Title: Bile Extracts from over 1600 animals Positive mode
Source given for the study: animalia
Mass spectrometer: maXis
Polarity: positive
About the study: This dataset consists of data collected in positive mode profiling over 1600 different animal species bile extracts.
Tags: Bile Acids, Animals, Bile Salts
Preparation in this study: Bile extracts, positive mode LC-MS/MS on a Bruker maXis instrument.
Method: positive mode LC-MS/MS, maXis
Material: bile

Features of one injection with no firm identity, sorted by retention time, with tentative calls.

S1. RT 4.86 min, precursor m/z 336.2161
99.0086 = 201 C4H3O3+, 137.0593 = 122 C8H9O2+, 143.0850 = 101 C11H11+, 147.1141 = 162, 159.1138 = 136
181.1023 = 119 C14H13+, 183.1145 = 107 C14H15+, 185.1297 = 182, 186.1387 = 90, 187.1473 = 234 C14H19+
189.0901 = 214 C12H13O2+, 195.1175 = 111, 199.1474 = 230 C15H19+, 201.1611 = 271, 202.1719 = 637
203.1777 = 834 C15H23+, 204.1804 = 94, 227.1048 = 103, 229.1251 = 187, 237.1646 = 396 C18H21+ (loss of CH9NO4)
241.1222 = 118 C16H17O2+ (loss of C3H13NO2), 241.1595 = 96 C17H21O+ (loss of C2H9NO3), 255.1735 = 161 C18H23O+ (loss of CH7NO3), 265.1583 = 104 C19H21O+ (loss of H9NO3), 283.1649 = 1000
284.1698 = 182, 301.1779 = 374 C19H25O3+ (loss of H2O + NH3), 302.1868 = 89
Interpretation: Tentative composition C19H30NO4+. Confidence 0.52.

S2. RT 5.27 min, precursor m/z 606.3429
126.0243 = 73, 148.0015 = 1000, 187.1402 = 75, 197.1324 = 85, 205.1586 = 75 C14H21O+
211.1486 = 74, 253.1984 = 159, 255.2106 = 113, 269.1833 = 107, 353.1862 = 82
360.2567 = 151, 396.2906 = 74, 427.2777 = 102 C25H40NaO4+, 463.2743 = 70, 463.3242 = 144
481.3282 = 95, 540.2636 = 82, 552.3168 = 298, 553.3122 = 285, 554.3360 = 106
568.3129 = 81, 570.2524 = 70, 570.3113 = 127, 570.3443 = 123, 578.2720 = 89
588.3179 = 200, 604.2265 = 89, 604.3346 = 98
Interpretation: Tentative composition C31H53NNaO7S+. A better scan would help confirm this. Confidence 0.77.

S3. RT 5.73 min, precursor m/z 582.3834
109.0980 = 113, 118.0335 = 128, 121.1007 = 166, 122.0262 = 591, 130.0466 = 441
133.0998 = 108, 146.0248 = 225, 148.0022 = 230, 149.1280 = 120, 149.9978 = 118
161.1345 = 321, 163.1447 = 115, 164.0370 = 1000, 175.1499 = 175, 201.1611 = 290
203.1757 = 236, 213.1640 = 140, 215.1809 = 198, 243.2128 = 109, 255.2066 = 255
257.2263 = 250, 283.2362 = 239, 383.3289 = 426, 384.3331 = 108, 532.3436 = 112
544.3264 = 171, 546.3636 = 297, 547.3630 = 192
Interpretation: Losses from the precursor: 2 H2O to 546.3636. No formula scored well. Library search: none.

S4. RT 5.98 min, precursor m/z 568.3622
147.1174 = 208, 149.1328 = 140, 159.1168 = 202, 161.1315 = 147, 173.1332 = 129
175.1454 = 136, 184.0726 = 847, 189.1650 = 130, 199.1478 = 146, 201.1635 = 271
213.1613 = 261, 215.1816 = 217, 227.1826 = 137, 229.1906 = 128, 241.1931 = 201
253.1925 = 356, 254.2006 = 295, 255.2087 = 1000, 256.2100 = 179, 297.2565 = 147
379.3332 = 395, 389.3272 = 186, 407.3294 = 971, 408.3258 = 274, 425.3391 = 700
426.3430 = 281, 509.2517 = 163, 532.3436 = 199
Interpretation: Losses from the precursor: 2 H2O to 532.3436. Small ions: 149.1328 C11H17+. Candidate ion formulas, none certain: C31H54NO6S+ (96% of fragment height). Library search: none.
